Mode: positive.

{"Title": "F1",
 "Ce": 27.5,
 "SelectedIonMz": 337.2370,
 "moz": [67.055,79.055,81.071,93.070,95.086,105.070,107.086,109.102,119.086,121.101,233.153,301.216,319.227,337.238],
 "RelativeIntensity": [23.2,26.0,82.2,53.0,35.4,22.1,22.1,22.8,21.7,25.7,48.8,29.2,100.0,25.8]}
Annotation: Ion C20H33O4+, likely [M+H]+ of C20H32O4; structure open. (p = 0.84).
Annotated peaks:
- 67.055: C5H7+
- 79.055: C6H7+
- 81.071: C6H9+
- 93.070: C7H9+
- 95.086: C7H11+
- 105.070: C8H9+
- 107.086: C8H11+
- 109.102: C8H13+
- 119.086: C9H11+
- 121.101: C9H13+
- 233.153: C15H21O2+
- 301.216: C20H29O2+ (2 H2O lost)
- 319.227: C20H31O3+ (H2O lost)
- 337.238: C20H33O4+ (precursor)

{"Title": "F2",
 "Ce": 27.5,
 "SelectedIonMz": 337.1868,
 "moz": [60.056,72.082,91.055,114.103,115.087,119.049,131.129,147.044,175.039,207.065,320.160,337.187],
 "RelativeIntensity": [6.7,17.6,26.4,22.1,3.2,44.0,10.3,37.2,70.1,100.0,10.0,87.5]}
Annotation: Tentatively Sinapoylagmatine, COc1cc(C=CC(=O)NCCCCN=C(N)N)cc(OC)c1O (C16H24N4O4, [M+H]+). Likely class: Cinnamic acids and derivatives. (p = 0.64).
Annotated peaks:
- 72.082: C4H10N+
- 91.055: C7H7+
- 114.103: C5H12N3+
- 119.049: C8H7O+
- 131.129: C5H15N4+
- 147.044: C9H7O2+
- 175.039: C10H7O3+
- 207.065: C11H11O4+
- 320.160: C16H22N3O4+ (NH3 lost)
- 337.187: C16H25N4O4+ (precursor)
Chance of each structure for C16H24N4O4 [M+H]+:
- Sinapoylagmatine, COc1cc(C=CC(=O)NCCCCN=C(N)N)cc(OC)c1O 0.64
- none of these 0.36

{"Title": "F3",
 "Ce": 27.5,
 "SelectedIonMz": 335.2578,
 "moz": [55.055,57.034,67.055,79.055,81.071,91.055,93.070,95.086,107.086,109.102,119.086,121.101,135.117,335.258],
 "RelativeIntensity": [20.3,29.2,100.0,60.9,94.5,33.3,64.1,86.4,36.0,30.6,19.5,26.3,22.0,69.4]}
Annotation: Tentatively the lipid MG 18:3 (C21H36O4, [M+H-H2O]+). (p = 0.60).
Annotated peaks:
- 55.055: C4H7+
- 57.034: C3H5O+
- 67.055: C5H7+
- 79.055: C6H7+
- 81.071: C6H9+
- 91.055: C7H7+
- 93.070: C7H9+
- 95.086: C7H11+
- 107.086: C8H11+
- 109.102: C8H13+
- 119.086: C9H11+
- 121.101: C9H13+
- 135.117: C10H15+
- 335.258: C21H35O3+ (precursor)

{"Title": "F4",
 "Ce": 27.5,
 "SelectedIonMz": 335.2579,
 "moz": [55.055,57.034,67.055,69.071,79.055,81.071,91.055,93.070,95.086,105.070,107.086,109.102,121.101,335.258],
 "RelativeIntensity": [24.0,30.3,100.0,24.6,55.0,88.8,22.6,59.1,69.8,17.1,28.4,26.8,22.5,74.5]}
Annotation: Tentatively the lipid MG 18:3 (C21H36O4, [M+H-H2O]+). (p = 0.60).
Annotated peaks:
- 55.055: C4H7+
- 57.034: C3H5O+
- 67.055: C5H7+
- 69.071: C5H9+
- 79.055: C6H7+
- 81.071: C6H9+
- 91.055: C7H7+
- 93.070: C7H9+
- 95.086: C7H11+
- 105.070: C8H9+
- 107.086: C8H11+
- 109.102: C8H13+
- 121.101: C9H13+
- 335.258: C21H35O3+ (precursor)

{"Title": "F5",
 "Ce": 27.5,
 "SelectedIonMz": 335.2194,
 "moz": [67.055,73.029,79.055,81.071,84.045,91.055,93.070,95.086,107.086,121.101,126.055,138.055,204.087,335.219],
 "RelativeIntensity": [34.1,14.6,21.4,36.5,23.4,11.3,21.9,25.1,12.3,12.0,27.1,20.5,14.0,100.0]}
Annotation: Ion C18H32NaO4+, likely [M+Na]+ of C18H32O4; structure open. (p = 0.73).
Annotated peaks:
- 67.055: C5H7+
- 73.029: C3H5O2+
- 79.055: C6H7+
- 81.071: C6H9+
- 91.055: C7H7+
- 93.070: C7H9+
- 95.086: C7H11+
- 107.086: C8H11+
- 121.101: C9H13+
- 335.219: C18H32NaO4+ (precursor)

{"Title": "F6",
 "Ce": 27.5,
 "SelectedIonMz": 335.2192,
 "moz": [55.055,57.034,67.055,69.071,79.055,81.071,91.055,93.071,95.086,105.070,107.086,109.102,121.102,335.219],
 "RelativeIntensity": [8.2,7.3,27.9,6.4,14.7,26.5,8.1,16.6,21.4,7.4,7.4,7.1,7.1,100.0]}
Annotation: Ion C18H32NaO4+, likely [M+Na]+ of C18H32O4; structure open. (p = 0.76).
Annotated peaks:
- 55.055: C4H7+
- 57.034: C3H5O+
- 67.055: C5H7+
- 69.071: C5H9+
- 79.055: C6H7+
- 81.071: C6H9+
- 91.055: C7H7+
- 93.071: C7H9+
- 95.086: C7H11+
- 105.070: C8H9+
- 107.086: C8H11+
- 109.102: C8H13+
- 121.102: C9H13+
- 335.219: C18H32NaO4+ (precursor)

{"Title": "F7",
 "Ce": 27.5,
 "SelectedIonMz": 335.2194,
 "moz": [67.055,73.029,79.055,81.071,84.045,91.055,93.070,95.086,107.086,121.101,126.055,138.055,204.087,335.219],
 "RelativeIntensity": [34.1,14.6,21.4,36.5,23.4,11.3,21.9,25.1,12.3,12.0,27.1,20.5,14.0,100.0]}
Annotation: Ion C18H32NaO4+, likely [M+Na]+ of C18H32O4; structure open. (p = 0.73).
Annotated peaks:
- 67.055: C5H7+
- 73.029: C3H5O2+
- 79.055: C6H7+
- 81.071: C6H9+
- 91.055: C7H7+
- 93.070: C7H9+
- 95.086: C7H11+
- 107.086: C8H11+
- 121.101: C9H13+
- 335.219: C18H32NaO4+ (precursor)

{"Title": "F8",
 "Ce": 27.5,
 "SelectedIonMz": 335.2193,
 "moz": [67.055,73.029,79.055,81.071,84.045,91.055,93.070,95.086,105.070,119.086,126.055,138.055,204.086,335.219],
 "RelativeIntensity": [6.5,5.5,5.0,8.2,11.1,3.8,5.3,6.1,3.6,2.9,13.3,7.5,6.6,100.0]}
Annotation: Best ion formula, uncertain: C18H32NaO4+. This spectrum alone may not be enough to confirm it. (p = 0.58).
Annotated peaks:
- 67.055: C5H7+
- 73.029: C3H5O2+
- 79.055: C6H7+
- 81.071: C6H9+
- 91.055: C7H7+
- 93.070: C7H9+
- 95.086: C7H11+
- 105.070: C8H9+
- 119.086: C9H11+
- 335.219: C18H32NaO4+ (precursor)

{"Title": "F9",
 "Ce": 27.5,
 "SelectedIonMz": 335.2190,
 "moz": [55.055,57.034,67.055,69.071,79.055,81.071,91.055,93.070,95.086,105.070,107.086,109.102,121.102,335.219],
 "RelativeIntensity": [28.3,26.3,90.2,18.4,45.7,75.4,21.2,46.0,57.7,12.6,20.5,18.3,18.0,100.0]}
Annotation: Ion C18H32NaO4+, likely [M+Na]+ of C18H32O4; structure open. (p = 0.76).
Annotated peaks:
- 55.055: C4H7+
- 57.034: C3H5O+
- 67.055: C5H7+
- 69.071: C5H9+
- 79.055: C6H7+
- 81.071: C6H9+
- 91.055: C7H7+
- 93.070: C7H9+
- 95.086: C7H11+
- 105.070: C8H9+
- 107.086: C8H11+
- 109.102: C8H13+
- 121.102: C9H13+
- 335.219: C18H32NaO4+ (precursor)

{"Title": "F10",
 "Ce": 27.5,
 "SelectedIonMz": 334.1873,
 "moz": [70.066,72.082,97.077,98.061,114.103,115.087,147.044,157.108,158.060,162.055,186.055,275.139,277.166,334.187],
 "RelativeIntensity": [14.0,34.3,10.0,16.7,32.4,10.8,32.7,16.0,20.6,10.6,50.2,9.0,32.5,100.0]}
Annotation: Ion C16H24N5O3+, likely [M+H]+ of C16H23N5O3; structure open. (p = 0.77).
Annotated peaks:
- 70.066: C4H8N+
- 72.082: C4H10N+
- 97.077: C5H9N2+
- 98.061: C5H8NO+
- 114.103: C5H12N3+
- 115.087: C5H11N2O+
- 147.044: C9H7O2+
- 157.108: C6H13N4O+
- 158.060: C10H8NO+
- 162.055: C9H8NO2+
- 186.055: C11H8NO2+
- 275.139: C15H19N2O3+ (CH5N3 lost)
- 277.166: C14H21N4O2+ (C2H3NO lost)
- 334.187: C16H24N5O3+ (precursor)

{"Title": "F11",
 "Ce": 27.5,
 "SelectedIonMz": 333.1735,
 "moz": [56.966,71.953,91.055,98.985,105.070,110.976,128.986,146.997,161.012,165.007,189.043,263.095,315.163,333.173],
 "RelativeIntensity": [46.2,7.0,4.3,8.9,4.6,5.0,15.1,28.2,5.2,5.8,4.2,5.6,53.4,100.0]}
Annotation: Likely calcium adduct ion: CaC18H29O3+. (p = 0.52).

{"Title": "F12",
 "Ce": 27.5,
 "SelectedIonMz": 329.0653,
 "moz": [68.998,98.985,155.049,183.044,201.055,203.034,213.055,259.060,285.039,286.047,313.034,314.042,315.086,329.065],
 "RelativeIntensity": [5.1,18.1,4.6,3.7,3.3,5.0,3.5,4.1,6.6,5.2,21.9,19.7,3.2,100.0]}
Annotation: Ion C17H13O7+, likely [M+H]+ of C17H12O7; structure open. (p = 0.85).
Annotated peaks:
- 68.998: C3HO2+
- 155.049: C11H7O+
- 183.044: C12H7O2+
- 201.055: C12H9O3+
- 203.034: C11H7O4+
- 213.055: C13H9O3+
- 259.060: C14H11O5+ (C3H2O2 lost)
- 285.039: C15H9O6+ (C2H4O lost)
- 286.047: C15H10O6+•
- 313.034: C16H9O7+ (CH4 lost)
- 314.042: C16H10O7+•
- 329.065: C17H13O7+ (precursor)

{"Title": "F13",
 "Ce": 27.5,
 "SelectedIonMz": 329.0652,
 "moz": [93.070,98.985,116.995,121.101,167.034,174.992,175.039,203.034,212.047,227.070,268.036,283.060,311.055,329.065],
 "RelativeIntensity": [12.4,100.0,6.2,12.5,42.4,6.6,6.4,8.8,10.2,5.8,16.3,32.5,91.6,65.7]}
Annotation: Ion C17H13O7+, likely [M+H]+ of C17H12O7; structure open. (p = 0.92).
Annotated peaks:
- 167.034: C8H7O4+
- 175.039: C10H7O3+
- 203.034: C11H7O4+
- 212.047: C13H8O3+•
- 227.070: C14H11O3+
- 268.036: C15H8O5+•
- 283.060: C16H11O5+ (CH2O2 lost)
- 311.055: C17H11O6+ (H2O lost)
- 329.065: C17H13O7+ (precursor)
Chance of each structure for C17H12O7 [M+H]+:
- Boeravinone O, COc1cc(O)c2c(=O)c3c(oc2c1)C(O)Oc1c(O)cccc1-3 0.44
- Cc1c(O)cc2oc3c(c(=O)c2c1O)-c1ccc(O)cc1OC3O 0.10
- COc1cc2oc3c(c(=O)c2c(O)c1O)-c1ccccc1OC3O 0.04
- COc1cc(O)c2c(=O)c3c(oc2c1)C(O)Oc1cc(O)ccc1-3 (in silico) 0.04
- none of these 0.38

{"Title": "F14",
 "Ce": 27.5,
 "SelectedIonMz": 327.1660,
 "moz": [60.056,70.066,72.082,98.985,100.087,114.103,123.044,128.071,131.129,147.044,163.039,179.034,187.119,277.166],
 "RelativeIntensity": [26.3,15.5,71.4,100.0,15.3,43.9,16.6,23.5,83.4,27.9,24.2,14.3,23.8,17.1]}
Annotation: Best ion formula, uncertain: C14H23N4O5+. (p = 0.66).
Annotated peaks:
- 70.066: C4H8N+
- 72.082: C4H10N+
- 100.087: C4H10N3+
- 114.103: C5H12N3+
- 123.044: C7H7O2+
- 128.071: C6H10NO2+
- 131.129: C5H15N4+
- 147.044: C9H7O2+
- 163.039: C9H7O3+
- 179.034: C9H7O4+
- 187.119: C7H15N4O2+

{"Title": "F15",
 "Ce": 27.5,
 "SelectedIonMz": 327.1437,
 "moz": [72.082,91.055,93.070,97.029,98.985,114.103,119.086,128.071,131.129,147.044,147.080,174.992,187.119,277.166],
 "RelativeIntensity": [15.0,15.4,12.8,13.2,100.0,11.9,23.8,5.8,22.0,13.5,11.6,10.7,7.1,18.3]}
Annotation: Mass differences fit C6H12O6 to 147.080. Low-mass fragments fit 131.129 C5H15N4+, 128.071 C6H10NO2+, 119.086 C9H11+, 114.103 C5H12N3+, 97.029 C5H5O2+, 93.070 C7H9+, 91.055 C7H7+. Often a marker: 91.055 (benzyl or tropylium); isomers are possible.

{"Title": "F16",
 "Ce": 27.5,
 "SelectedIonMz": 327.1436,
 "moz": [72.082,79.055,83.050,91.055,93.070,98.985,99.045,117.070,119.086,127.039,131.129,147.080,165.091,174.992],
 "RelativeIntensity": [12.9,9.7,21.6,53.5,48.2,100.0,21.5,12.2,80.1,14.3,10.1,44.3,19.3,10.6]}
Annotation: Best ion formula, uncertain: C16H23O7+. (p = 0.63).
Annotated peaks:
- 79.055: C6H7+
- 83.050: C5H7O+
- 91.055: C7H7+
- 93.070: C7H9+
- 99.045: C5H7O2+
- 117.070: C9H9+
- 119.086: C9H11+
- 127.039: C6H7O3+
- 147.080: C10H11O+
- 165.091: C10H13O2+

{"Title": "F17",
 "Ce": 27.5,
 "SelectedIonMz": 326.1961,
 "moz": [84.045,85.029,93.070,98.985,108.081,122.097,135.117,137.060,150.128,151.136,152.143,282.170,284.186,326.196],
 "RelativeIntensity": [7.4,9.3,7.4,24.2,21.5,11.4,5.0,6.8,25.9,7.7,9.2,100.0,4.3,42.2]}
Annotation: Best ion formula, uncertain: C17H28NO5+. This spectrum alone may not be enough to confirm it. (p = 0.60).
Annotated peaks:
- 84.045: C4H6NO+
- 85.029: C4H5O2+
- 93.070: C7H9+
- 108.081: C7H10N+
- 122.097: C8H12N+
- 135.117: C10H15+
- 137.060: C8H9O2+
- 150.128: C10H16N+
- 152.143: C10H18N+
- 282.170: C15H24NO4+ (C2H4O lost)
- 284.186: C15H26NO4+ (C2H2O lost)
- 326.196: C17H28NO5+ (precursor)

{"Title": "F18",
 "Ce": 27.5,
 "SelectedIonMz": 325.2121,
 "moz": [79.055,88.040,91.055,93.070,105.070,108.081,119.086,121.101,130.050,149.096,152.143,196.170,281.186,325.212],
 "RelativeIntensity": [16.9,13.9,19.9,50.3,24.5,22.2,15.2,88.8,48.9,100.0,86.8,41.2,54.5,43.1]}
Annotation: Ion C17H29N2O4+, likely [M+H]+ of C17H28N2O4; structure open. (p = 0.74).
Annotated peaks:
- 79.055: C6H7+
- 88.040: C3H6NO2+
- 91.055: C7H7+
- 93.070: C7H9+
- 105.070: C8H9+
- 108.081: C7H10N+
- 119.086: C9H11+
- 121.101: C9H13+
- 130.050: C5H8NO3+
- 149.096: C10H13O+
- 152.143: C10H18N+
- 196.170: C12H22NO+
- 281.186: C15H25N2O3+ (C2H4O lost)
- 325.212: C17H29N2O4+ (precursor)

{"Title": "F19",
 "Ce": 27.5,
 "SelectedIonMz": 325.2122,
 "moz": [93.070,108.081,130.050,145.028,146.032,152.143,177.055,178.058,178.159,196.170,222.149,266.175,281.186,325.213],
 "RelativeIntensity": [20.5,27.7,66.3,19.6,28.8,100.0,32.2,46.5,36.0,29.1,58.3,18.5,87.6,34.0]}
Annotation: Ion C17H29N2O4+, likely [M+H]+ of C17H28N2O4; structure open. (p = 0.73).
Annotated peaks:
- 93.070: C7H9+
- 108.081: C7H10N+
- 130.050: C5H8NO3+
- 145.028: C9H5O2+
- 152.143: C10H18N+
- 177.055: C10H9O3+
- 178.159: C12H20N+
- 196.170: C12H22NO+
- 222.149: C13H20NO2+
- 266.175: C15H24NO3+ (C2H5NO lost)
- 281.186: C15H25N2O3+ (C2H4O lost)
- 325.213: C17H29N2O4+ (precursor)

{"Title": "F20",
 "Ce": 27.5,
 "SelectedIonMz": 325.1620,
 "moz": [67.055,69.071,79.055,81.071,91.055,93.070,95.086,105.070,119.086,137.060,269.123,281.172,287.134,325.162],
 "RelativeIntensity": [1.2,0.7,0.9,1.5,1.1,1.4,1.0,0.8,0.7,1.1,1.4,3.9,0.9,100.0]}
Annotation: Ion C15H26NaO6+, likely [M+Na]+ of C15H26O6; structure open. (p = 0.71).
Annotated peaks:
- 67.055: C5H7+
- 69.071: C5H9+
- 79.055: C6H7+
- 81.071: C6H9+
- 91.055: C7H7+
- 93.070: C7H9+
- 95.086: C7H11+
- 105.070: C8H9+
- 119.086: C9H11+
- 137.060: C8H9O2+
- 281.172: C14H26NaO4+ (CO2 lost)
- 325.162: C15H26NaO6+ (precursor)

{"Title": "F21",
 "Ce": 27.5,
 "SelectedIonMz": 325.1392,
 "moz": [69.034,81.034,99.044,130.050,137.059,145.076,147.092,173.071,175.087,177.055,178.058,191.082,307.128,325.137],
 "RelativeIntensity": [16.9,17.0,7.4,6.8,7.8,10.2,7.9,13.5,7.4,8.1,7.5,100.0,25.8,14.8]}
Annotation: [M+H]+ of C15H20N2O6, probably Quinoxalinedione + 2Methyl +, Cc1cc2[nH]c(=O)c(=O)n(CC(O)C(O)C(O)CO)c2cc1C. (p = 0.71).
Annotated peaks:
- 69.034: C4H5O+
- 81.034: C5H5O+
- 99.044: C5H7O2+
- 130.050: C5H8NO3+
- 137.059: C8H9O2+
- 145.076: C9H9N2+
- 147.092: C9H11N2+
- 173.071: C10H9N2O+
- 175.087: C10H11N2O+
- 177.055: C10H9O3+
- 191.082: C10H11N2O2+ (piece *n1c(=O)c(=O)[nH]c2cc(C)c(C)cc21)
- 325.137: C15H21N2O6+ (precursor)
Chance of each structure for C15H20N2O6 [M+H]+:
- Quinoxalinedione + 2Methyl +, Cc1cc2[nH]c(=O)c(=O)n(CC(O)C(O)C(O)CO)c2cc1C 0.71
- none of these 0.29

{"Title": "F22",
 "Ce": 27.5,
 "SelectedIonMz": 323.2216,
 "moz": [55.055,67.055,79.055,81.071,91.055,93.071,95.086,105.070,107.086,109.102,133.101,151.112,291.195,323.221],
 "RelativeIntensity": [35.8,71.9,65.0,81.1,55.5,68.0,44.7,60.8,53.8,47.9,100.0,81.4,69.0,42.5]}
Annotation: Tentatively the lipid FA 18:4;O2 methyl ester (C19H30O4, [M+H]+). (p = 0.52).
Annotated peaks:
- 55.055: C4H7+
- 67.055: C5H7+
- 79.055: C6H7+
- 81.071: C6H9+
- 91.055: C7H7+
- 93.071: C7H9+
- 95.086: C7H11+
- 105.070: C8H9+
- 107.086: C8H11+
- 109.102: C8H13+
- 133.101: C10H13+
- 151.112: C10H15O+
- 291.195: C18H27O3+ (CH4O lost)
- 323.221: C19H31O4+ (precursor)

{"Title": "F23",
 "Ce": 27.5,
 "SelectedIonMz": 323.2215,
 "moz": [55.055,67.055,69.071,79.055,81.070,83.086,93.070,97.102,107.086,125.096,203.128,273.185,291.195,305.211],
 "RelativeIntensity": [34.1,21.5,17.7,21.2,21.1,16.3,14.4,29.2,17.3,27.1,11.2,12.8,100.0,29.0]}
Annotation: Tentatively the lipid FA 18:4;O2 methyl ester (C19H30O4, [M+H]+). (p = 0.69).
Annotated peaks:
- 55.055: C4H7+
- 67.055: C5H7+
- 69.071: C5H9+
- 79.055: C6H7+
- 81.070: C6H9+
- 83.086: C6H11+
- 93.070: C7H9+
- 97.102: C7H13+
- 107.086: C8H11+
- 125.096: C8H13O+
- 203.128: C10H19O4+
- 273.185: C18H25O2+ (CH6O2 lost)
- 291.195: C18H27O3+ (CH4O lost)
- 305.211: C19H29O3+ (H2O lost)

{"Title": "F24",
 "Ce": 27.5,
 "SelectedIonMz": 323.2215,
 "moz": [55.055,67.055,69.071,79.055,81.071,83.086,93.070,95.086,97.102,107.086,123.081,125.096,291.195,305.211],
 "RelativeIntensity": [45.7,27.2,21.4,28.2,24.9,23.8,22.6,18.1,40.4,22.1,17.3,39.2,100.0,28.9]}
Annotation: Tentatively the lipid FA 18:4;O2 methyl ester (C19H30O4, [M+H]+). (p = 0.68).
Annotated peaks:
- 55.055: C4H7+
- 67.055: C5H7+
- 69.071: C5H9+
- 79.055: C6H7+
- 81.071: C6H9+
- 83.086: C6H11+
- 93.070: C7H9+
- 95.086: C7H11+
- 97.102: C7H13+
- 107.086: C8H11+
- 123.081: C8H11O+
- 125.096: C8H13O+
- 291.195: C18H27O3+ (CH4O lost)
- 305.211: C19H29O3+ (H2O lost)

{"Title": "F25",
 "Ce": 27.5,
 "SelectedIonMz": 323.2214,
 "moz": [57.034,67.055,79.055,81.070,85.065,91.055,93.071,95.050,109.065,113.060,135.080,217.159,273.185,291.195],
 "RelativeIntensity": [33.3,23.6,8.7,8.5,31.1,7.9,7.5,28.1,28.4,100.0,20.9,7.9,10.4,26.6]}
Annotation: Tentatively the lipid FA 18:4;O2 methyl ester (C19H30O4, [M+H]+). (p = 0.54).
Annotated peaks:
- 57.034: C3H5O+
- 67.055: C5H7+
- 79.055: C6H7+
- 81.070: C6H9+
- 85.065: C5H9O+
- 91.055: C7H7+
- 93.071: C7H9+
- 95.050: C6H7O+
- 109.065: C7H9O+
- 113.060: C6H9O2+
- 135.080: C9H11O+
- 217.159: C15H21O+
- 273.185: C18H25O2+ (CH6O2 lost)
- 291.195: C18H27O3+ (CH4O lost)

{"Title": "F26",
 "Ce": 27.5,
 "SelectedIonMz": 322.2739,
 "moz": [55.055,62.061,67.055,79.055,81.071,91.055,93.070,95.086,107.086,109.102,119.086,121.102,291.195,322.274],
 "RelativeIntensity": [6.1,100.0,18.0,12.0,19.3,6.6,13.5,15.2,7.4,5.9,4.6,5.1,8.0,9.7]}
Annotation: Tentatively the lipid NAE 18:3 (C20H35NO2, [M+H]+). (p = 0.97).
Annotated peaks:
- 55.055: C4H7+
- 62.061: C2H8NO+
- 67.055: C5H7+
- 79.055: C6H7+
- 81.071: C6H9+
- 91.055: C7H7+
- 93.070: C7H9+
- 95.086: C7H11+
- 107.086: C8H11+
- 109.102: C8H13+
- 119.086: C9H11+
- 121.102: C9H13+
- 322.274: C20H36NO2+ (precursor)

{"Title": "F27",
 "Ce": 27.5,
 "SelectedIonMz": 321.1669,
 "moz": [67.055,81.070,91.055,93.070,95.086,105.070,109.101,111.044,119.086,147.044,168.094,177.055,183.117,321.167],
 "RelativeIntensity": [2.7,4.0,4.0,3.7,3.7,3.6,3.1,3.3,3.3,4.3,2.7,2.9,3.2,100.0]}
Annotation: Best ion formula, uncertain: C16H26NaO5+. This spectrum alone may not be enough to confirm it. (p = 0.71).
Annotated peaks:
- 67.055: C5H7+
- 81.070: C6H9+
- 91.055: C7H7+
- 93.070: C7H9+
- 95.086: C7H11+
- 105.070: C8H9+
- 109.101: C8H13+
- 111.044: C6H7O2+
- 119.086: C9H11+
- 147.044: C9H7O2+
- 168.094: C13H12+•
- 183.117: C14H15+
- 321.167: C16H26NaO5+ (precursor)
Chance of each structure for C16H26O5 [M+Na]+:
- CC1CCC2C(C)C(O)OC3OC4(C)CCC1C32COO4 0.06
- Artemether, COC1OC2OC3(C)CCC4C(C)CCC(C1C)C24OO3 0.04
- none of these 0.90

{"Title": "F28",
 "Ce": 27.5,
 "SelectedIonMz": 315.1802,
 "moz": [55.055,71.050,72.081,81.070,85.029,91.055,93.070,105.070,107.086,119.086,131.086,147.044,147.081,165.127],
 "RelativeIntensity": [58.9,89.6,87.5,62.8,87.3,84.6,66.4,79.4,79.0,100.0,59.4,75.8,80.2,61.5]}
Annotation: Low-mass fragments fit 165.127 C11H17O+, 119.086 C9H11+, 107.086 C8H11+, 105.070 C8H9+, 93.070 C7H9+, 91.055 C7H7+, 81.070 C6H9+. Often a marker: 91.055 (benzyl or tropylium); isomers are possible.

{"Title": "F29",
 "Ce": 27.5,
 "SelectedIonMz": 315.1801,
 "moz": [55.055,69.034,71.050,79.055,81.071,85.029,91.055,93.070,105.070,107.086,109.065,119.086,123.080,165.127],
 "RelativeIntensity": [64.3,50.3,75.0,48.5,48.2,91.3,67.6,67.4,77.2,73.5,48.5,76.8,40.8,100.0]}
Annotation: Low-mass fragments fit 165.127 C11H17O+, 123.080 C8H11O+, 119.086 C9H11+, 109.065 C7H9O+, 107.086 C8H11+, 105.070 C8H9+, 93.070 C7H9+, 91.055 C7H7+, 79.055 C6H7+. Often a marker: 91.055 (benzyl or tropylium); isomers are possible.

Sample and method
Species named by the depositors: Albizia julibrissin
Mass spectrometer: Q Exactive
Data set: Reference metabolome of Albizia julibrissin, several tissues, redundant spectra removed
